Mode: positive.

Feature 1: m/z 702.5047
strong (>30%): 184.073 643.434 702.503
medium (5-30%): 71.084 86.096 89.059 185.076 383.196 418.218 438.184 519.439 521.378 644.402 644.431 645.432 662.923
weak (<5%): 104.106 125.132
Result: Tentative composition C36H74NNaO8P+. Class: Glycerophospholipids. Another ion of the same compound would help confirm this. Confidence 0.79. tR 395 s.
Annotated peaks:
86.096 C5H12N+
104.106 C5H14NO+
125.132 C9H17+
643.434 C33H65NaO8P+ (C3H9N lost)
702.503 C36H74NNaO8P+ (precursor)

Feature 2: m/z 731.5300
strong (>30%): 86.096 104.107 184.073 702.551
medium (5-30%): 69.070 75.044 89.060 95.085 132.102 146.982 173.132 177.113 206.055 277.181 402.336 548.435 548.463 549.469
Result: Tentative composition C37H77N2NaO8P+. Another ion of the same compound would help confirm this. Confidence 0.73. tR 391 s.
Annotated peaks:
69.070 C5H9+
75.044 C3H7O2+
86.096 C5H12N+
95.085 C7H11+
104.107 C5H14NO+
132.102 C6H14NO2+
146.982 C2H5NaO4P+
173.132 C13H17+
206.055 C5H14NNaO4P+
548.463 C32H63NNaO4+

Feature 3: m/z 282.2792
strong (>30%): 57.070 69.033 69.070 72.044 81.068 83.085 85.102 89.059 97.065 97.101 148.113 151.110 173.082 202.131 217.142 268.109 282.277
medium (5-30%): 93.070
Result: Tentative composition C18H36NO+. tR 392 s.

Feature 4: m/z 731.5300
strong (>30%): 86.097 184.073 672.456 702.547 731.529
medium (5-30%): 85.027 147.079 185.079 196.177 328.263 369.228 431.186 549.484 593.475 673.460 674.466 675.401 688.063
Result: Tentative composition C37H77N2NaO8P+. Another ion of the same compound would help confirm this. Confidence 0.73. tR 391 s.
Annotated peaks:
86.097 C5H12N+
672.456 C34H68NNaO8P+ (C3H9N lost)
731.529 C37H77N2NaO8P+ (precursor)

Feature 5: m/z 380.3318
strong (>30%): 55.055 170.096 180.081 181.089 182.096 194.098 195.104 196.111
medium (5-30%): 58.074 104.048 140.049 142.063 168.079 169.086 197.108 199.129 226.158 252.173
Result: Formula candidates: C27H42N+ (score 0.67, explains 59%). Under C27H42N+: fragment formulas: 196.111 C14H14N+, 182.096 C13H12N+, 170.096 C12H12N+, 140.049 C10H6N+, 55.055 C4H7+. tR 399 s.

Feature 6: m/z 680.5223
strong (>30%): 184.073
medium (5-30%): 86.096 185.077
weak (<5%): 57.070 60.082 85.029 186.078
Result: Tentative composition C36H75NO8P+. Class: Glycerophospholipids. Confidence 0.69. tR 396 s.
Annotated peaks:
85.029 C4H5O2+
86.096 C5H12N+

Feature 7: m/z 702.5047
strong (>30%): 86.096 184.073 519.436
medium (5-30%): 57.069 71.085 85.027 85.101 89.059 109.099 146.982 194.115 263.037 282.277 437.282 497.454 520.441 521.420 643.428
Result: Likely the lipid PC 30:2 (C38H72NO8P, [M+H]+). Confidence 0.75. tR 395 s.
Annotated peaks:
57.069 C4H9+
71.085 C5H11+
85.101 C6H13+
86.096 C5H12N+
497.454 C31H61O4+
521.420 C32H57O5+

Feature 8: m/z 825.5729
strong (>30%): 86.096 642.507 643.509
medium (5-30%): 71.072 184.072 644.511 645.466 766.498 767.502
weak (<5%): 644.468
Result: Likely formula C43H83N2O9P ([M+Na]+, ion C43H83N2NaO9P+). Confidence 0.72. tR 402 s.
Annotated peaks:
86.096 C5H12N+
766.498 C40H74NNaO9P+ (C3H9N lost)

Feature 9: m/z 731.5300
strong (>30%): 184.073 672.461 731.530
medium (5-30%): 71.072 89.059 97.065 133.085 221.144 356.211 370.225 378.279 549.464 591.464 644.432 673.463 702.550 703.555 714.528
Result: Tentative composition C37H77N2NaO8P+. Another ion of the same compound would help confirm this. Confidence 0.74. tR 395 s.
Annotated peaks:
97.065 C6H9O+
731.530 C37H77N2NaO8P+ (precursor)

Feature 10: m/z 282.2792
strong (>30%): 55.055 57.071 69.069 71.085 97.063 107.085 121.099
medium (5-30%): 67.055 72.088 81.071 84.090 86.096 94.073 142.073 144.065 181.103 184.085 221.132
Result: Composition C18H36NO+; not identified further. tR 391 s.

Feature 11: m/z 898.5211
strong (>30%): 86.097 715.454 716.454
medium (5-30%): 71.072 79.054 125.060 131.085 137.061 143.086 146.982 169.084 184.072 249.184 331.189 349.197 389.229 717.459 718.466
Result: Likely formula C48H78NO11P ([M+Na]+, ion C48H78NNaO11P+). Class: Glycerophospholipids. Confidence 0.90. tR 395 s.
Annotated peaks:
79.054 C6H7+
86.097 C5H12N+
125.060 C7H9O2+
131.085 C10H11+
143.086 C11H11+
146.982 C2H5NaO4P+
169.084 C7H14NaO3+
249.184 C16H25O2+
349.197 C18H30NaO5+

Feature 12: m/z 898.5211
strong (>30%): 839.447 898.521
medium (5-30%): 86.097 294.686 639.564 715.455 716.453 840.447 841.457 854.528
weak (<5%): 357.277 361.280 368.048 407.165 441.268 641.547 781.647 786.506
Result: Tentative composition C48H78NNaO11P+. Class: Glycerophospholipids. Confidence 0.88. tR 397 s.
Annotated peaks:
86.097 C5H12N+
839.447 C45H69NaO11P+ (C3H9N lost)
854.528 C47H78NNaO9P+ (CO2 lost)
898.521 C48H78NNaO11P+ (precursor)

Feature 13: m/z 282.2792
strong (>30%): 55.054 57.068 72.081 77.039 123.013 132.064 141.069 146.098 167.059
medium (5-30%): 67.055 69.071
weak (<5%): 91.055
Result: Composition C18H36NO+; not identified further. tR 392 s.

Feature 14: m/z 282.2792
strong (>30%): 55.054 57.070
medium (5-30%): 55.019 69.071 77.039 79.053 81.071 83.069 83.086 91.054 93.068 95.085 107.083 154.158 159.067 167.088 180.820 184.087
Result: Composition C18H36NO+; not identified further. A better scan would help confirm this. Confidence 0.97. tR 390 s.
Annotated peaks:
55.054 C4H7+
57.070 C4H9+
77.039 C6H5+
79.053 C6H7+
83.086 C6H11+
91.054 C7H7+
95.085 C7H11+

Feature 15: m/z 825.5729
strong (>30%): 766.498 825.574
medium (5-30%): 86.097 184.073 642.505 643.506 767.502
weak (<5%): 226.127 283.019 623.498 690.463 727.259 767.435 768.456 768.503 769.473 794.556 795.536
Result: Tentative composition C43H83N2NaO9P+. A better scan would help confirm this. Confidence 0.73. tR 402 s.
Annotated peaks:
86.097 C5H12N+
766.498 C40H74NNaO9P+ (C3H9N lost)
767.502 C40H75NNaO9P+•
825.574 C43H83N2NaO9P+ (precursor)

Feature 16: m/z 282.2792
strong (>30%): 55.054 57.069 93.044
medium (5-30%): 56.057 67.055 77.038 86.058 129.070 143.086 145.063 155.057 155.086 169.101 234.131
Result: Composition C18H36NO+; not identified further. tR 391 s.

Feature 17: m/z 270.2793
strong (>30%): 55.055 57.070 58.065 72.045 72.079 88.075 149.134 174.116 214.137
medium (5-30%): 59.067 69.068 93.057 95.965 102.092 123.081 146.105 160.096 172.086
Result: Likely formula C17H35NO ([M+H]+, ion C17H36NO+). tR 390 s.

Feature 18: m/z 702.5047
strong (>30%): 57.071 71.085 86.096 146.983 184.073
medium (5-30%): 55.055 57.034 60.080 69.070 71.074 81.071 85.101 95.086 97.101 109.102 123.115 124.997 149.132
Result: Likely the lipid PC 30:2 (C38H72NO8P, [M+H]+). A better scan would help confirm this. Confidence 0.70. tR 398 s.
Annotated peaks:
55.055 C4H7+
57.034 C3H5O+
57.071 C4H9+
69.070 C5H9+
71.085 C5H11+
85.101 C6H13+
86.096 C5H12N+
95.086 C7H11+
97.101 C7H13+
109.102 C8H13+
149.132 C11H17+

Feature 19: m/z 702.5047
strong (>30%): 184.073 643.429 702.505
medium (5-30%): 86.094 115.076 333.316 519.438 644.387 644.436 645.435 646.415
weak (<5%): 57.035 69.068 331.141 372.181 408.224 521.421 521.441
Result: Likely formula C38H72NO8P ([M+H]+, ion C38H73NO8P+). Class: Glycerophospholipids. Confidence 0.88. tR 398 s.
Annotated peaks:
115.076 C6H11O2+
333.316 C23H41O+
519.438 C33H59O4+
521.421 C32H57O5+
643.429 C35H64O8P+ (C3H9N lost)
702.505 C38H73NO8P+ (precursor)

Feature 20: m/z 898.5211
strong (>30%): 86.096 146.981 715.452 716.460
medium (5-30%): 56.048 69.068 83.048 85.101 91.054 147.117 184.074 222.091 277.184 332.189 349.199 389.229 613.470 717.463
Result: Likely formula C48H78NO11P ([M+Na]+, ion C48H78NNaO11P+). Confidence 0.86. tR 398 s.
Annotated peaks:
83.048 C5H7O+
85.101 C6H13+
86.096 C5H12N+
91.054 C7H7+
146.981 C2H5NaO4P+
147.117 C11H15+
222.091 C15H12NO+
277.184 C20H23N+•

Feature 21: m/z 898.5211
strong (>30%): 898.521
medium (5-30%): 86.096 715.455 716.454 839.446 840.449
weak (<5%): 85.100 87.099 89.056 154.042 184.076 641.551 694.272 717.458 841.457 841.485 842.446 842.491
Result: Likely formula C48H78NO11P ([M+Na]+, ion C48H78NNaO11P+). Class: Glycerophospholipids. Confidence 0.85. tR 394 s.
Annotated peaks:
86.096 C5H12N+
839.446 C45H69NaO11P+ (C3H9N lost)
841.457 C45H71NaO11P+ (C3H7N lost)
842.491 C45H74NNaO10P+ (C3H4O lost)
898.521 C48H78NNaO11P+ (precursor)

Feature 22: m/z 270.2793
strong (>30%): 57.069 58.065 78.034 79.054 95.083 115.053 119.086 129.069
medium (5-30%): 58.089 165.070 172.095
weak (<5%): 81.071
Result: Tentative composition C17H36NO+. tR 390 s.

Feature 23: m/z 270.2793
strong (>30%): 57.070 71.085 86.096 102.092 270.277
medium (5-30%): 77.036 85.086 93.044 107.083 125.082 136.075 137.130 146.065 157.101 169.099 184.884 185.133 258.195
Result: Likely formula C17H35NO ([M+H]+, ion C17H36NO+). tR 390 s.

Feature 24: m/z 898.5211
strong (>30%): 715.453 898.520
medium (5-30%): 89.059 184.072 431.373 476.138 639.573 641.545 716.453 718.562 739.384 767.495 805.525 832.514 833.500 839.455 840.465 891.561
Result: Tentatively the lipid PC 40:9;O3 (C48H78NO11P, [M+Na]+). Confidence 0.55. tR 399 s.
Annotated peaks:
431.373 C25H51O5+
639.573 C43H75O3+
739.384 C39H59NNaO9P+•
767.495 C44H73NaO7P+
833.500 C46H74O11P+ (C2H4NNa lost)
898.520 C48H78NNaO11P+ (precursor)

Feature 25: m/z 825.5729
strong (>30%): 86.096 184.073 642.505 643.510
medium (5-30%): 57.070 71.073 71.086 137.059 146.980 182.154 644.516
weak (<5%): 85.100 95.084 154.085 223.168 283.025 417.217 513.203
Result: Likely formula C43H83N2O9P ([M+Na]+, ion C43H83N2NaO9P+). Confidence 0.71. tR 400 s.
Annotated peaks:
57.070 C4H9+
71.086 C5H11+
86.096 C5H12N+
137.059 C8H9O2+
154.085 C8H12NO2+
182.154 C11H20NO+
223.168 C12H24NaO2+

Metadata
Organism: Tunicata
MS platform: 6545 Q-TOF LC/MS
Preparation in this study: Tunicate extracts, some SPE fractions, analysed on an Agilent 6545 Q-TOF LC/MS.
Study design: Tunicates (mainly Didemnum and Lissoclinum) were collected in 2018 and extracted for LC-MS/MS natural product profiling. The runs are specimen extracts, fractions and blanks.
Method: Agilent 6545 Q-TOF LC/MS
Material: tunicate
Study: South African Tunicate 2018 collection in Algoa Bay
